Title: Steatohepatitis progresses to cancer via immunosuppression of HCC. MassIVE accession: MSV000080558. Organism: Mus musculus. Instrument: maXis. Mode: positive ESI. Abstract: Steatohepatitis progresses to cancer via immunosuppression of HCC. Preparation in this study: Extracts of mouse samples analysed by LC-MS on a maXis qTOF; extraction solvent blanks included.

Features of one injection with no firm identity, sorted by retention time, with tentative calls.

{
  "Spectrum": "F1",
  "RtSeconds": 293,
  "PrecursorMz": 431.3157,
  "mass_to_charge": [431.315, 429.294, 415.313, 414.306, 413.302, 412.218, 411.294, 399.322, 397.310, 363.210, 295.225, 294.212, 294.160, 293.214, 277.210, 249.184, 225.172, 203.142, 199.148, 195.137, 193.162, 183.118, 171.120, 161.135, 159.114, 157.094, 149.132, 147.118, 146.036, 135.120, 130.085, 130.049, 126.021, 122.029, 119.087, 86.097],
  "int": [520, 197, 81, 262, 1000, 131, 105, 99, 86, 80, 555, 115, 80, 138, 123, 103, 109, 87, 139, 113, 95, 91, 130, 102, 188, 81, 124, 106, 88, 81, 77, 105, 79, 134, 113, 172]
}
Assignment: Low-mass fragments fit 149.132 C11H17+, 86.097 C5H12N+. Commonly read as 86.097 (leucine or isoleucine immonium), though other structures fit.

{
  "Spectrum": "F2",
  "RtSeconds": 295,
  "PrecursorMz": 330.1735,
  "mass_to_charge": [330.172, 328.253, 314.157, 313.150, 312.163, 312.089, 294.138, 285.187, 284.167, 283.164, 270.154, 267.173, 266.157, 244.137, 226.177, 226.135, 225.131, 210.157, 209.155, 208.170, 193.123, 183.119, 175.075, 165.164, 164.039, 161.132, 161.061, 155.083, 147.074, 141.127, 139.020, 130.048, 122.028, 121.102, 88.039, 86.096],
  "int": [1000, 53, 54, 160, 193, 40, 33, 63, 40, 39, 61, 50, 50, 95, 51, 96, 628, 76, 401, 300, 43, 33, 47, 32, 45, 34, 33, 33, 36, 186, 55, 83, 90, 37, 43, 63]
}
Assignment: C16H28NO4S+; most likely C16H27NO4S as [M+H]+. No structure assigned. Likely class: Carboxylic acids and derivatives. Estimated probability 0.89.
Assigned peaks: m/z 86.096 C5H12N+; m/z 88.039 C3H6NO2+; m/z 122.028 C3H8NO2S+; m/z 139.020 C7H7OS+; m/z 141.127 C9H17O+; m/z 161.132 C12H17+; m/z 165.164 C12H21+; m/z 175.075 C11H11O2+; m/z 193.123 C12H17O2+; m/z 208.170 C13H22NO+; m/z 225.131 C13H21OS+; m/z 244.137 C12H22NO2S+ (loss of C4H6O2); m/z 266.157 C15H24NOS+ (loss of CH2O2 + H2O); m/z 284.167 C15H26NO2S+ (loss of CH2O2); m/z 312.163 C16H26NO3S+ (loss of H2O); m/z 330.172 precursor

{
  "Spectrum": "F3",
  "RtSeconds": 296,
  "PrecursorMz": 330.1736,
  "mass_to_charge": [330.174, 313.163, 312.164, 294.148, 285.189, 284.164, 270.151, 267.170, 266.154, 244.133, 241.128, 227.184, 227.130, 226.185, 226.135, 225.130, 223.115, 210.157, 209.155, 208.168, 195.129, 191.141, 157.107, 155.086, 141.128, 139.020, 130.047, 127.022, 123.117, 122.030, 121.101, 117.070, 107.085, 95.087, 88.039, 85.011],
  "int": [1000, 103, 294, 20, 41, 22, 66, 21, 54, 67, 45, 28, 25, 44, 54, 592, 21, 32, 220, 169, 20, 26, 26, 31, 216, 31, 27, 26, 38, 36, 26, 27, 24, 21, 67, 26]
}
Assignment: C16H28NO4S+; most likely C16H27NO4S as [M+H]+. No structure assigned. Likely class: Carboxylic acids and derivatives. Estimated probability 0.89.
Assigned peaks: m/z 85.011 C4H5S+; m/z 88.039 C3H6NO2+; m/z 107.085 C8H11+; m/z 117.070 C9H9+; m/z 121.101 C9H13+; m/z 123.117 C9H15+; m/z 127.022 C6H7OS+; m/z 139.020 C7H7OS+; m/z 141.128 C9H17O+; m/z 155.086 C12H11+; m/z 208.168 C13H22NO+; m/z 225.130 C13H21OS+; m/z 244.133 C15H18NO2+ (loss of CH10O2S); m/z 270.151 C14H24NO2S+ (loss of C2H4O2); m/z 312.164 C16H26NO3S+ (loss of H2O); m/z 330.174 precursor

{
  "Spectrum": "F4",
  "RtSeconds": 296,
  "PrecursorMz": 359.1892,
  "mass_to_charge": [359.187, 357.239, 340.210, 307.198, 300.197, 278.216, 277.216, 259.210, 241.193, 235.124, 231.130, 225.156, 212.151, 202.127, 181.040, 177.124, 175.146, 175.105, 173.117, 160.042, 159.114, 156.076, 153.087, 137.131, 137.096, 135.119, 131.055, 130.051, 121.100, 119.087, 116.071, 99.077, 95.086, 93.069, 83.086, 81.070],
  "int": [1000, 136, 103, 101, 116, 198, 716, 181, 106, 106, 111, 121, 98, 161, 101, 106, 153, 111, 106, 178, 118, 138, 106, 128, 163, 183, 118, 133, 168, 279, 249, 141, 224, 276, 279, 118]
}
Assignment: Low-mass fragments fit 156.076 C6H10N3O2+, 116.071 C5H10NO2+, 95.086 C7H11+, 83.086 C6H11+, 81.070 C6H9+.

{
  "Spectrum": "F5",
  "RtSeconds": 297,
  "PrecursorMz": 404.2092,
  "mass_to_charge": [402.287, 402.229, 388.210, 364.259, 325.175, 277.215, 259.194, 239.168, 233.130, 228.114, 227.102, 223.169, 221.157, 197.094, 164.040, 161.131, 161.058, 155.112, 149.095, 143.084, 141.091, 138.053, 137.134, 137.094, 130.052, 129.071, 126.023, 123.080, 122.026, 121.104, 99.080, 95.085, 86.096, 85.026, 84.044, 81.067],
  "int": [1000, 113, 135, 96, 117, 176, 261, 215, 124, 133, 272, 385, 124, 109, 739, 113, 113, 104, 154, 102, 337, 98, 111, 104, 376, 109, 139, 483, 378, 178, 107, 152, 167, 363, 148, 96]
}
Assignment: Best ion formula, uncertain: C19H34NO6S+. A better scan would help confirm this.

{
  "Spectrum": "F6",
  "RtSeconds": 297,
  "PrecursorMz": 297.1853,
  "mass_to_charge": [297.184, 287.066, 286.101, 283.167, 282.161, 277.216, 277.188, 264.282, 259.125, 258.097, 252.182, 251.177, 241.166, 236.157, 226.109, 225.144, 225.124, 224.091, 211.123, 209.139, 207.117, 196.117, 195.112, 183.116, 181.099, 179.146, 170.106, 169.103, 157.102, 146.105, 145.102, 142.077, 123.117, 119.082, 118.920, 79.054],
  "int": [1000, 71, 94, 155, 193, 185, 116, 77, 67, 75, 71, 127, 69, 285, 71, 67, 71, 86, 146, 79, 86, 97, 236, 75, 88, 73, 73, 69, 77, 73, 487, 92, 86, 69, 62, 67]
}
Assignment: Best ion formula, uncertain: C20H25O2+.

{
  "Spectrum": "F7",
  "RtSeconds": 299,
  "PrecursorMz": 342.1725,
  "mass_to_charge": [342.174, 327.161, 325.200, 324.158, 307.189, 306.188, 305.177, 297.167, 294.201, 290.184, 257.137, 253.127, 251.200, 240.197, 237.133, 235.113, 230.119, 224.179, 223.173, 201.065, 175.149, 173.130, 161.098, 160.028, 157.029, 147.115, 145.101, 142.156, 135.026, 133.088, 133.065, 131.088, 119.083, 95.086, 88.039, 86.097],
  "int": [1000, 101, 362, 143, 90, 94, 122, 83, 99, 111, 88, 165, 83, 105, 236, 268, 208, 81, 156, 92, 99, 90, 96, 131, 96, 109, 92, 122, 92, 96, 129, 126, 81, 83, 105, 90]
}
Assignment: Low-mass fragments fit 145.101 C11H13+, 95.086 C7H11+, 88.039 C3H6NO2+, 86.097 C5H12N+. Commonly read as 86.097 (leucine or isoleucine immonium), though other structures fit.

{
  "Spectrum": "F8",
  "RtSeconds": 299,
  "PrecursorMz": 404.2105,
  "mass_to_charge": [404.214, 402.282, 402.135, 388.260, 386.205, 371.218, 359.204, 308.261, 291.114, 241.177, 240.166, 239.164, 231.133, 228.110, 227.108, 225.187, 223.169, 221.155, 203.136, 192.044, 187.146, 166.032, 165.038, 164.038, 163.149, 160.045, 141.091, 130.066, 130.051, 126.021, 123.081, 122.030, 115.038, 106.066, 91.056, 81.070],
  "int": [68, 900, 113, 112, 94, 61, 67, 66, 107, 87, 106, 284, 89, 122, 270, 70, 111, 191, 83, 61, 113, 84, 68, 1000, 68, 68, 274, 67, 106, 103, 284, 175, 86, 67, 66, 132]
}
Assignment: Best ion formula, uncertain: C19H34NO6S+. A better scan would help confirm this. Estimated probability 0.87.
Assigned peaks: m/z 81.070 C6H9+; m/z 106.066 C7H8N+; m/z 123.081 C8H11O+; m/z 126.021 C2H8NO3S+; m/z 130.066 C9H8N+; m/z 141.091 C8H13O2+; m/z 163.149 C12H19+; m/z 164.038 C5H10NO3S+; m/z 166.032 C8H8NOS+; m/z 221.155 C14H21O2+; m/z 223.169 C14H23O2+; m/z 239.164 C14H23O3+; m/z 404.214 precursor

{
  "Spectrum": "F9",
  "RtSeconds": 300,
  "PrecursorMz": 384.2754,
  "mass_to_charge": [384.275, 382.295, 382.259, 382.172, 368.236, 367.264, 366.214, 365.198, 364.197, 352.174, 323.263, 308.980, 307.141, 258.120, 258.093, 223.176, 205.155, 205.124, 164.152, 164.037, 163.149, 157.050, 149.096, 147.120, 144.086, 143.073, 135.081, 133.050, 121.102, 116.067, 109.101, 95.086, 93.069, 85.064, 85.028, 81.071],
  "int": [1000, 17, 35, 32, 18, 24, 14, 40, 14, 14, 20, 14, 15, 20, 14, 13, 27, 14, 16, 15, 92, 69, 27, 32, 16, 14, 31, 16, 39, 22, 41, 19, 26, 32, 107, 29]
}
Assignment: Best ion formula, uncertain: C21H38NO5+.

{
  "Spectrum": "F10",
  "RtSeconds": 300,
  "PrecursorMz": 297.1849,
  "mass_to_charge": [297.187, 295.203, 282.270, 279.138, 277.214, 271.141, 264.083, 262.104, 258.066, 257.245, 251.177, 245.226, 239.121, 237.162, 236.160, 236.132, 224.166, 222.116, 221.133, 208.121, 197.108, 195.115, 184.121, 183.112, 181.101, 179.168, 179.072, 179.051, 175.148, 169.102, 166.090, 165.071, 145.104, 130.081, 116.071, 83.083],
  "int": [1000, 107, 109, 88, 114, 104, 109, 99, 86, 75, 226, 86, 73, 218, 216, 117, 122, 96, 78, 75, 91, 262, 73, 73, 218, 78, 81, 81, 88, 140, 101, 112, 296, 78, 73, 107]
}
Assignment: Low-mass fragments fit 169.102 C13H13+, 165.071 C13H9+.

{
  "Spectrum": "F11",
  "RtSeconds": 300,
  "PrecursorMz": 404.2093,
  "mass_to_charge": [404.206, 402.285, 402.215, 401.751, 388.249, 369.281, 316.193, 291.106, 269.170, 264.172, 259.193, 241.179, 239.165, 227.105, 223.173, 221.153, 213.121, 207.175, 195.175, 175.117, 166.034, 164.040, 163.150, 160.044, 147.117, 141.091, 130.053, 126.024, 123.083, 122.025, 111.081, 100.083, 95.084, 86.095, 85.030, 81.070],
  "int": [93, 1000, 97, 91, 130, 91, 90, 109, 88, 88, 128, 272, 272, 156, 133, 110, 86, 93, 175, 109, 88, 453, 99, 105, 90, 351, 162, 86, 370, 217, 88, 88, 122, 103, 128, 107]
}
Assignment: Best ion formula, uncertain: C19H34NO6S+. A better scan would help confirm this. Some main peaks are unassigned, so the spectrum may be mixed.

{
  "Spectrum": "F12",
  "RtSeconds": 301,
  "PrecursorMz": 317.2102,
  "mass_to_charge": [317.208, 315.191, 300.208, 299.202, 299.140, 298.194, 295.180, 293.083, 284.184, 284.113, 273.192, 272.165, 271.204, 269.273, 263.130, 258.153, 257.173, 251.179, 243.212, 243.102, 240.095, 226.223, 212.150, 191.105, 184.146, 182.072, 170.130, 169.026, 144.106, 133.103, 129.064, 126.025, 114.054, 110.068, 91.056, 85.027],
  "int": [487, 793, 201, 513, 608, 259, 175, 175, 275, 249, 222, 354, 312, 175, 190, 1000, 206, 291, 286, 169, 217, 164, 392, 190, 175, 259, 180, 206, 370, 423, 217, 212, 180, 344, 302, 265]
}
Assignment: Best ion formula, uncertain: C20H29O3+. Some main peaks are unassigned, so the spectrum may be mixed.

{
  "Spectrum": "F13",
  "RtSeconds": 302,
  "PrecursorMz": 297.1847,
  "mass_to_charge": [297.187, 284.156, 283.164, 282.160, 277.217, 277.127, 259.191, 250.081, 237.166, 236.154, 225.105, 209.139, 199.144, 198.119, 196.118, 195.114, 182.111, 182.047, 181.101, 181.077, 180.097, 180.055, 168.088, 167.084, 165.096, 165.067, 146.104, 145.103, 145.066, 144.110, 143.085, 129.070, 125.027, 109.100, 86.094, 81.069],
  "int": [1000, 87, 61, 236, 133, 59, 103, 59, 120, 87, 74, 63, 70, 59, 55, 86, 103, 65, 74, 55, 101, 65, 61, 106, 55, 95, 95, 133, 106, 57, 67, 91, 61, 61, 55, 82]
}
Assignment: Low-mass fragments fit 143.085 C11H11+, 129.070 C10H9+.

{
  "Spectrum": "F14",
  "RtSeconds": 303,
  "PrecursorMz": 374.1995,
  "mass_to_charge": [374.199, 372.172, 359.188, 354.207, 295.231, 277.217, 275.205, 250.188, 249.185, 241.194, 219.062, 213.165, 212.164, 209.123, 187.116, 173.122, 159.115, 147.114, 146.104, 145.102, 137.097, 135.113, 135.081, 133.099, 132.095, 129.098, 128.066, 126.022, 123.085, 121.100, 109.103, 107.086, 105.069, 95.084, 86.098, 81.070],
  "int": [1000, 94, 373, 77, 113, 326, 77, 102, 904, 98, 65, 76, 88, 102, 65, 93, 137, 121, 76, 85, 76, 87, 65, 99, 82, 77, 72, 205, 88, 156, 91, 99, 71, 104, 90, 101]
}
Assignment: Best ion formula, uncertain: C18H32NO5S+. Estimated probability 0.81.
Assigned peaks: m/z 81.070 C6H9+; m/z 105.069 C8H9+; m/z 107.086 C8H11+; m/z 126.022 C2H8NO3S+; m/z 135.081 C9H11O+; m/z 137.097 C9H13O+; m/z 187.116 C10H19OS+; m/z 209.123 C12H19NS+•; m/z 212.164 C12H22NO2+; m/z 213.165 C16H21+; m/z 249.185 C16H25O2+; m/z 275.205 C15H31O2S+ (loss of C3HNO3); m/z 277.217 C18H29O2+ (loss of H3NO3S); m/z 374.199 precursor

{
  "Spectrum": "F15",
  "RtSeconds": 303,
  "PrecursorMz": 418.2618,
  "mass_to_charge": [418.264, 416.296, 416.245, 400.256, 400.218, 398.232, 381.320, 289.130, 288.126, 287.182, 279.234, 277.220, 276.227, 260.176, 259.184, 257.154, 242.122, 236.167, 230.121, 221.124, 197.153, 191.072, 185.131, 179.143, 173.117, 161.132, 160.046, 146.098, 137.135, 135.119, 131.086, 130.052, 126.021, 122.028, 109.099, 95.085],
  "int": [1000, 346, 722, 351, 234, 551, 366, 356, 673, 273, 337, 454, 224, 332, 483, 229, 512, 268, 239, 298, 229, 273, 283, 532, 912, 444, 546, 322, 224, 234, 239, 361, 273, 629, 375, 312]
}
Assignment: Best ion formula, uncertain: C21H40NO5S+. A better scan would help confirm this.

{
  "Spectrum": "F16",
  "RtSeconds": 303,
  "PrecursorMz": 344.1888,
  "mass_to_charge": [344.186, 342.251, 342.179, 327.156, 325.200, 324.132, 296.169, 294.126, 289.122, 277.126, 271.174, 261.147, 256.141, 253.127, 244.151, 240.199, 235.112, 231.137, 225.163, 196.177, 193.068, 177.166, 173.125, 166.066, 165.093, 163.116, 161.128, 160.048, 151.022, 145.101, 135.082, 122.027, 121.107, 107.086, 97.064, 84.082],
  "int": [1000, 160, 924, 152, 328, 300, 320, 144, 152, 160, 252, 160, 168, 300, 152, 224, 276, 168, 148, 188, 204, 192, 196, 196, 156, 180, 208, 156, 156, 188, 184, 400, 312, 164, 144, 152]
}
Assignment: Losses from the precursor: C3H9NO2 to 253.127. Low-mass fragments fit 166.066 C12H8N+, 145.101 C11H13+, 107.086 C8H11+.
